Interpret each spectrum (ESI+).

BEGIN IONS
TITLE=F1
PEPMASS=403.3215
119.086 79 C9H11+
145.101 134 C11H13+
147.115 72
159.115 94
173.132 75 C13H17+
187.147 80 C14H19+
199.146 87
239.180 126
241.198 119
349.288 86 C26H37+
367.296 149
385.310 999 C26H41O2+
386.312 264
403.321 220 C26H43O3+ (precursor)
END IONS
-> Ion formula C26H43O3+; adduct and structure open. A better scan would help confirm this. It comes off at 5.1 min.
Ranked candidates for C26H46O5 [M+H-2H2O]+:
  CC(CCC(O)CCO)C1CCC2C3C(O)CC4CC(O)CCC4(C)C3CC(O)C12C 0.14
  something else 0.86

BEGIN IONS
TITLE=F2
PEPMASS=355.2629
133.101 256 C10H13+
143.086 203 C11H11+
145.100 515 C11H13+
159.117 263 C12H15+
183.116 212 C14H15+
199.148 232 C15H19+
209.132 203 C16H17+
237.162 203
245.155 263
271.170 383 C18H23O2+
297.186 203 C20H25O2+
335.237 395
353.246 971
355.262 999 C24H35O2+ (precursor)
END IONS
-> Ion formula C24H35O2+; adduct and structure open. Likely class: Steroids and steroid derivatives. A better scan would help confirm this. It comes off at 4.9 min.
Ranked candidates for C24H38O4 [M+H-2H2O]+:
  Apocholic acid, CC(CCC(=O)O)C1CCC2=C3CCC4CC(O)CCC4(C)C3CC(O)C21C 0.13
  7alpha-hydroxy-3-oxo-5beta-cholan-24-oate, CC(CCC(=O)O)C1CCC2C3C(O)CC4CC(=O)CCC4(C)C3CCC12C 0.05
  7alpha,12alpha-Dihydroxy-5beta-chol-3-en-24-oic Acid, CC(CCC(=O)O)C1CCC2C3C(O)CC4C=CCCC4(C)C3CC(O)C12C 0.05
  something else 0.77

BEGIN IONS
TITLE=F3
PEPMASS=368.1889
99.027 45 C5H7S+
115.056 39
132.012 234 C4H6NO2S+
137.041 40
157.101 53 C12H13+
171.122 59
192.032 79 C6H10NO4S+
217.158 48 C15H21O+
219.122 54
229.159 40 C16H21O+
308.169 143 C17H26NO2S+
322.179 209
353.247 39
368.189 999 C19H30NO4S+ (precursor)
END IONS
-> C19H30NO4S+; most likely C19H29NO4S as [M+H]+. No structure assigned. A better scan would help confirm this. It comes off at 5.0 min.
Ranked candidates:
  Propargite, C#CCOS(=O)OC1CCCCC1Oc1ccc(C(C)(C)C)cc1 as [M+NH4]+ 0.17
  COC(=O)C1CCN(S(=O)(=O)c2c(C)cc(C(C)(C)C)cc2C)CC1 as [M+H]+ 0.03
  something else 0.80

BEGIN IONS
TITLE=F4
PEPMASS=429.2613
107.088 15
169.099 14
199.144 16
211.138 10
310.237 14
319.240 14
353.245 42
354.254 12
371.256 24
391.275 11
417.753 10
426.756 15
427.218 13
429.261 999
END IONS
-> Ion formula C24H38NaO5+; adduct and structure open. It comes off at 4.9 min.

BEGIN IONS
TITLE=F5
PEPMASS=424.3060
199.148 117 C15H19+
209.132 147 C16H17+
243.137 114
245.153 124
271.169 97
307.240 100 C23H31+
335.237 304 C24H31O+
353.247 999 C24H33O2+
354.252 216
371.258 407 C24H35O3+
372.261 100
389.267 795 C24H37O4+
390.271 147
407.278 237 C24H39O5+
END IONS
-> Tentatively 7-Ketodeoxycholic acid, CC(CCC(=O)O)C1CCC2C3C(=O)CC4CC(O)CCC4(C)C3CC(O)C12C (C24H38O5, [M+NH4]+). Likely class: Steroids and steroid derivatives. It comes off at 4.9 min.
Ranked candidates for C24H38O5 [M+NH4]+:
  7-Ketodeoxycholic acid, CC(CCC(=O)O)C1CCC2C3C(=O)CC4CC(O)CCC4(C)C3CC(O)C12C 0.64
  something else 0.36

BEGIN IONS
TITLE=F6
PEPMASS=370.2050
105.067 154
107.085 143 C8H11+
132.011 290 C4H6NO2S+
145.100 103
147.117 114 C11H15+
159.118 223 C12H15+
185.132 129 C14H17+
189.164 136 C14H21+
261.189 90 C14H29O2S+
310.182 269 C17H28NO2S+
324.197 163
337.248 118
355.263 439
370.203 999 C19H32NO4S+ (precursor)
END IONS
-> C19H32NO4S+; most likely C19H31NO4S as [M+H]+. No structure assigned. A better scan would help confirm this. It comes off at 5.1 min.

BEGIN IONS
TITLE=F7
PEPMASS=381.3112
124.079 58
135.081 60 C9H11O+
145.103 87
149.094 59
151.076 62
163.076 138 C10H11O2+
177.093 62
257.193 59
275.202 76
346.276 76 C22H36NO2+
347.280 58
363.300 999 C22H39N2O2+
364.305 177
381.311 714 C22H41N2O3+ (precursor)
END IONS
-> Best ion formula, uncertain: C22H41N2O3+. It comes off at 5.1 min.

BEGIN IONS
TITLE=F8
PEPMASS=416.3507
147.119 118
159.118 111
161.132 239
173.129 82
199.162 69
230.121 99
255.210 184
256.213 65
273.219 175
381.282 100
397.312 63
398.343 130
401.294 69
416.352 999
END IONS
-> Likely Tomatidine, CC1CCC2(NC1)OC1CC3C4CCC5CC(O)CCC5(C)C4CCC3(C)C1C2C or a close isomer (C27H45NO2, [M+H]+). It comes off at 5.1 min.

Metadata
Organism or sample type: Homo sapiens
MS platform: maXis
Study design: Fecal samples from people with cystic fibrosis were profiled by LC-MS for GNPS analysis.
Run details: material: feces; clinical group: cystic fibrosis
Study: CF Fecal study
